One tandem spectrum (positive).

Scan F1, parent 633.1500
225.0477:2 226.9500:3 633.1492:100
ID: Likely siloxane background ion. This scan alone may not settle the call. Estimated probability 0.93. Retention time: 9.5 min.

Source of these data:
MS platform: maXis
Sample metadata: run type: blank; method: C18 RP-UHPLC, positive ESI, maXis Impact
Title: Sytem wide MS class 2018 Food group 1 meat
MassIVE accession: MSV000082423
